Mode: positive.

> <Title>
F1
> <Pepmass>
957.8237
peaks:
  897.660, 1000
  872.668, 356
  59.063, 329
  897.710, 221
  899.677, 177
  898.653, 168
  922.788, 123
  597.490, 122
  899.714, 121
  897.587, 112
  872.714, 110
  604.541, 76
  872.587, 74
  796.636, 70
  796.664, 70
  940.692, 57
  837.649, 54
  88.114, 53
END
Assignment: Ion formula probably C59H109N2O7+. This ion alone may not settle the call. tR 574 s.

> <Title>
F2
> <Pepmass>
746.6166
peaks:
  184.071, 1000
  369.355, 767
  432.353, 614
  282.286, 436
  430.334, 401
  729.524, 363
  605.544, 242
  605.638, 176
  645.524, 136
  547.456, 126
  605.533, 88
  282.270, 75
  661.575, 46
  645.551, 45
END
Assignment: Ion C41H85N3O6P+, likely [M+NH4]+ of C41H81N2O6P; structure open. Estimated probability 0.73. tR 508 s.
Assigned peaks: m/z 184.071 C7H10N3O3+ | m/z 369.355 C27H45+ | m/z 605.638 C40H81N2O+ (loss of CH4NO5P) | m/z 645.524 C37H74O6P+ (loss of C4H11N3)

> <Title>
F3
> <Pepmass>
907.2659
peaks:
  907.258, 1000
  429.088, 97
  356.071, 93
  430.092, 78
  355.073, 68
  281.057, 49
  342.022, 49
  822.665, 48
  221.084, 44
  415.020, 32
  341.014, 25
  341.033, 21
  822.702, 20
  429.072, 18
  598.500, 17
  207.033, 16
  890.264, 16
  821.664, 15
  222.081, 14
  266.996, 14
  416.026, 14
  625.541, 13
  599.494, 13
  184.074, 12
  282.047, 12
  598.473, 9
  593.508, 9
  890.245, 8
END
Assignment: Reads as siloxane background ion. Estimated probability 0.95. tR 574 s.

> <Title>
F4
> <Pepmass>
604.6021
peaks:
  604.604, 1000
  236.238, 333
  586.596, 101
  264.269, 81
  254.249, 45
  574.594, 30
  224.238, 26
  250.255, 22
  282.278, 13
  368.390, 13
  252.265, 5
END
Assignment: Tentatively the lipid Cer 40:1;O2 (C40H79NO3, [M+H-H2O]+). Estimated probability 0.50. tR 507 s.
Assigned peaks: m/z 224.238 C15H30N+ | m/z 236.238 C16H30N+ | m/z 250.255 C17H32N+ | m/z 254.249 C16H32NO+ | m/z 264.269 C18H34N+ | m/z 282.278 C18H36NO+ | m/z 574.594 C39H76NO+ (loss of CH2O) | m/z 586.596 C40H76NO+ (loss of H2O) | m/z 604.604 C40H78NO2+ (precursor)

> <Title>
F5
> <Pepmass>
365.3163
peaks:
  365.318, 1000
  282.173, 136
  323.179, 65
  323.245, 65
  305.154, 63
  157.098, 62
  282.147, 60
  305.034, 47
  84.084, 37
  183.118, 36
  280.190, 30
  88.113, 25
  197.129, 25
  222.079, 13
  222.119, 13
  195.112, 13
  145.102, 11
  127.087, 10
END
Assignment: By mass alone: 145.102 C11H13+, 88.113 C5H14N+. No confident formula. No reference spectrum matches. tR 571 s.

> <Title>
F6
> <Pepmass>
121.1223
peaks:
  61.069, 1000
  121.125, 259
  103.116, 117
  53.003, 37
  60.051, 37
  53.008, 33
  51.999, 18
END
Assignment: Ion formula probably C6H17O2+. Much of the strong signal is not assigned to this ion. tR 493 s.

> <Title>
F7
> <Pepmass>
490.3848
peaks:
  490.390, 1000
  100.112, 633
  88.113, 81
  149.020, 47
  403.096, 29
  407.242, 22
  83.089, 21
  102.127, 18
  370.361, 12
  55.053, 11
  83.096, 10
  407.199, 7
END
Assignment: By mass alone: 100.112 C6H14N+, 88.113 C5H14N+. No confident formula. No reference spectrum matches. tR 676 s.

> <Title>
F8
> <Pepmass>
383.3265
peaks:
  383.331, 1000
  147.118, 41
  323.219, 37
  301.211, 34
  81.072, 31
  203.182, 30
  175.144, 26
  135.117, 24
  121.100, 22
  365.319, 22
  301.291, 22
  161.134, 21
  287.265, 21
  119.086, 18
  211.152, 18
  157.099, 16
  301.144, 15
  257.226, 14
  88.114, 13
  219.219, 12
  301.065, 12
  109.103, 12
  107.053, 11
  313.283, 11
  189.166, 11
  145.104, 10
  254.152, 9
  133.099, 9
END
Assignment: By mass alone: 135.117 C10H15+, 119.086 C9H11+. No confident formula. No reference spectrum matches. tR 678 s.

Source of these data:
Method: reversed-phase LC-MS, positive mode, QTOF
Run type: pooled QC
Dataset: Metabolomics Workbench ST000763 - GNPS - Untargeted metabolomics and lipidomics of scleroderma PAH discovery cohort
